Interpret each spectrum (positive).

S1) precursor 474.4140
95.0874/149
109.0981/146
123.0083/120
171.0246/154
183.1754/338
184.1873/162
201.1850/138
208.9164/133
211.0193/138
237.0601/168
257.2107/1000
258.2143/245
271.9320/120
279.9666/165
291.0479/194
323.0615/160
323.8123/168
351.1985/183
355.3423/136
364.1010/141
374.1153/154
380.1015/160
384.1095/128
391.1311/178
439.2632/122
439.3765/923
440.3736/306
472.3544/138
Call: Ion formula probably C27H56NO5+. Some main peaks are unassigned, so the spectrum may be mixed. Elutes at 9.4 min.

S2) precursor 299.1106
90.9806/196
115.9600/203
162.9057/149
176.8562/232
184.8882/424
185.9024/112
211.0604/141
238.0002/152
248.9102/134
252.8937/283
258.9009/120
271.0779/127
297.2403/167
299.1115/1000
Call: The ion is C12H20NaO7+. This ion alone may not settle the call. Some main peaks are unassigned, so the spectrum may be mixed. Elutes at 9.2 min.

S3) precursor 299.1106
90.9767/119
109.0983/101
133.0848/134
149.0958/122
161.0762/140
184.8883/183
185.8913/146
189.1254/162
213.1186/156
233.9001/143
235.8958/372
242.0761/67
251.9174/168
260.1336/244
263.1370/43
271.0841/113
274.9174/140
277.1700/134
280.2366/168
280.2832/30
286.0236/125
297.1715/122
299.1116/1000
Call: Ion formula probably C12H20NaO7+. This scan alone may not settle the call. Some main peaks are unassigned, so the spectrum may be mixed. Elutes at 8.9 min.

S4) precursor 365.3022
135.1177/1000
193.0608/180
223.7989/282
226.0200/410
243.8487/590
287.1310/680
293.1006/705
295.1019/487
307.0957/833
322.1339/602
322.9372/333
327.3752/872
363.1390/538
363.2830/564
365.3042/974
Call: Ion formula probably C21H42NaO3+. This ion alone may not settle the call. Some main peaks are unassigned, so the spectrum may be mixed. Elutes at 8.8 min.

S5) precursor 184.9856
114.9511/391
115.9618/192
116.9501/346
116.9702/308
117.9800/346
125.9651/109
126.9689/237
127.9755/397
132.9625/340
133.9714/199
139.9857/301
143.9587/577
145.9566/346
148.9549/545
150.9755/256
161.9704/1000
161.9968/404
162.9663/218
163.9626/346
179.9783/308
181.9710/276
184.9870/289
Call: Reads as inorganic or metal-containing ion. This scan alone may not settle the call. Estimated probability 0.78. Elutes at 9.0 min.

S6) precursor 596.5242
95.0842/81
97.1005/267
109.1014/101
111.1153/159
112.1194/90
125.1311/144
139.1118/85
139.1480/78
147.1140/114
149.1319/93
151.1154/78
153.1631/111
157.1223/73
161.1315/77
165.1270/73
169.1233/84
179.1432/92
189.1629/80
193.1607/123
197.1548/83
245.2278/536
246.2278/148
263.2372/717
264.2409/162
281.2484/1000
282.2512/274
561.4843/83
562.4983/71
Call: Ion formula probably C36H70NO5+. Estimated probability 0.57. Elutes at 9.3 min.
Fragment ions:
- m/z 95.0842 C7H11+
- m/z 97.1005 C7H13+
- m/z 109.1014 C8H13+
- m/z 111.1153 C8H15+
- m/z 125.1311 C9H17+
- m/z 139.1118 C9H15O+
- m/z 139.1480 C10H19+
- m/z 149.1319 C11H17+
- m/z 153.1631 C11H21+
- m/z 157.1223 C9H17O2+
- m/z 161.1315 C12H17+
- m/z 165.1270 C11H17O+
- m/z 169.1233 C10H17O2+
- m/z 179.1432 C12H19O+
- m/z 189.1629 C14H21+
- m/z 197.1548 C12H21O2+
- m/z 245.2278 C18H29+
- m/z 263.2372 C18H31O+
- m/z 281.2484 C18H33O2+
- m/z 561.4843 C36H65O4+ loss of H2O + NH3

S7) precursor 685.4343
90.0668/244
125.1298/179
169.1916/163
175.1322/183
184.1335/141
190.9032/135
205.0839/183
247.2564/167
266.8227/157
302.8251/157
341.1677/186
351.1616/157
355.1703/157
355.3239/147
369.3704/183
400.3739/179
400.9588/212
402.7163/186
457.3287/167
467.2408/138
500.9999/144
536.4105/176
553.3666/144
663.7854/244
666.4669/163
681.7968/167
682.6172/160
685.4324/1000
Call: Ion formula probably C42H63NaO4P+. This ion alone may not settle the call. Elutes at 9.1 min.

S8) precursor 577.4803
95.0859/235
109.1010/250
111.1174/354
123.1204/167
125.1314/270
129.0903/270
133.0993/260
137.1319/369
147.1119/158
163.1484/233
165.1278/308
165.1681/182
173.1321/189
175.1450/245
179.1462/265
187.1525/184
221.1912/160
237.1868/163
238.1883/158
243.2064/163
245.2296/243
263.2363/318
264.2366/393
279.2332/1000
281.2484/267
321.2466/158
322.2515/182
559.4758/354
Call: Ion formula probably C36H65O5+. Estimated probability 0.57. Elutes at 9.0 min.
Fragment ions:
- m/z 95.0859 C7H11+
- m/z 109.1010 C8H13+
- m/z 111.1174 C8H15+
- m/z 125.1314 C9H17+
- m/z 129.0903 C7H13O2+
- m/z 137.1319 C10H17+
- m/z 163.1484 C12H19+
- m/z 165.1278 C11H17O+
- m/z 173.1321 C13H17+
- m/z 221.1912 C15H25O+
- m/z 237.1868 C15H25O2+
- m/z 263.2363 C18H31O+
- m/z 279.2332 C18H31O2+
- m/z 281.2484 C18H33O2+
- m/z 559.4758 C36H63O4+ loss of H2O

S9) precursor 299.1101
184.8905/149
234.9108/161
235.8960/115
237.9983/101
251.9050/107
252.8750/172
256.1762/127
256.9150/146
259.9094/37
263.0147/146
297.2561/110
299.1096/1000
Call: Ion formula probably C12H20NaO7+. This ion alone may not settle the call. Elutes at 9.2 min.

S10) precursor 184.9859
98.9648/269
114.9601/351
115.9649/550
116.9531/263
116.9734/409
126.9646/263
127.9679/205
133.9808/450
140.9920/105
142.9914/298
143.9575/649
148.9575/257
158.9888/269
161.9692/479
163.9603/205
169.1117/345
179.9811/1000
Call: Reads as inorganic or metal-containing ion. This scan alone may not settle the call. Estimated probability 0.78. Elutes at 9.1 min.

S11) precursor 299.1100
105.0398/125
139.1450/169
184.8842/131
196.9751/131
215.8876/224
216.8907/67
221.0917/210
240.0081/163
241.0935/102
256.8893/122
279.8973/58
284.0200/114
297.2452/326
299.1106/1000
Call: Ion formula probably C12H20NaO7+. This ion alone may not settle the call. Some main peaks are unassigned, so the spectrum may be mixed. Elutes at 9.2 min.

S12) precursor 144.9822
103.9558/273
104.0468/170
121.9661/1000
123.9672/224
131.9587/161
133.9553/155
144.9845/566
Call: Reads as inorganic or metal-containing ion. Estimated probability 0.80. Elutes at 9.5 min.

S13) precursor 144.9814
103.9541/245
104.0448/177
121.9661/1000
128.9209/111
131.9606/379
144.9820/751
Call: Reads as inorganic or metal-containing ion. Estimated probability 0.80. Elutes at 9.5 min.

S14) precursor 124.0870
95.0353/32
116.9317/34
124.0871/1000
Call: Ion formula probably C6H10N3+. This scan alone may not settle the call. Elutes at 9.1 min.

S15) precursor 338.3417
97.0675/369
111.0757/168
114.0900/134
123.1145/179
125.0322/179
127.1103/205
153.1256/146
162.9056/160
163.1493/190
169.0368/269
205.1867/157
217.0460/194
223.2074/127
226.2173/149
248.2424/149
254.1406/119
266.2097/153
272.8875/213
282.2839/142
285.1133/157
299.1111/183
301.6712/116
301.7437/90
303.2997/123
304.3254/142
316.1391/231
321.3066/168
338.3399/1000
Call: Ion formula probably C22H44NO+. This scan alone may not settle the call. Some main peaks are unassigned, so the spectrum may be mixed. Elutes at 8.8 min.

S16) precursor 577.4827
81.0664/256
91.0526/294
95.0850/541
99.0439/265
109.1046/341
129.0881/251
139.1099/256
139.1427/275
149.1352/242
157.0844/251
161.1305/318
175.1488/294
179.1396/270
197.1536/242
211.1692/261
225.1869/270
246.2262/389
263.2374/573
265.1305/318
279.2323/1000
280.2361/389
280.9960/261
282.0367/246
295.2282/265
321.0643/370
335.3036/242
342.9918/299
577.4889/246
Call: Ion formula probably C36H65O5+. Some main peaks are unassigned, so the spectrum may be mixed. Elutes at 9.1 min.

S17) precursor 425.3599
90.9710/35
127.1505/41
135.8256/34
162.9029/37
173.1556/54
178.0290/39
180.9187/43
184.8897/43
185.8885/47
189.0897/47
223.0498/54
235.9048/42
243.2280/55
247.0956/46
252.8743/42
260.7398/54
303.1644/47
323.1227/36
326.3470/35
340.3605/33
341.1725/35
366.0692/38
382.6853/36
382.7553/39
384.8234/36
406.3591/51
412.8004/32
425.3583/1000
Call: Ion formula probably C24H50NaO4+. This ion alone may not settle the call. Elutes at 9.0 min.

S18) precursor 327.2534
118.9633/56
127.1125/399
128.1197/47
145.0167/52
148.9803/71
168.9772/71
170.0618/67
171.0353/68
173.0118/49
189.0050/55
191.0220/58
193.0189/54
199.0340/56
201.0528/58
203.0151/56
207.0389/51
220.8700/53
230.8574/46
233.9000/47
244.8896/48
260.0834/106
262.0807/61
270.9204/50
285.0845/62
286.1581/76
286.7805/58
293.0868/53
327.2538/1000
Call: Ion formula probably C19H35O4+. Possibly formed in the source. Elutes at 9.3 min.

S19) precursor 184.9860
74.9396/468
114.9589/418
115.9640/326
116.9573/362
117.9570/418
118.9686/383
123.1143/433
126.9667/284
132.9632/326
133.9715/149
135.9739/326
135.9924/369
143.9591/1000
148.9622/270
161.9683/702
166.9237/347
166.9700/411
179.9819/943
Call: Reads as inorganic or metal-containing ion. This scan alone may not settle the call. Estimated probability 0.75. Elutes at 9.5 min.

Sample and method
Source given for the study: Homo sapiens
Instrument: maXis
Method: UPLC-Q-TOF maXis positive mode
Material: personal beauty product
Dataset: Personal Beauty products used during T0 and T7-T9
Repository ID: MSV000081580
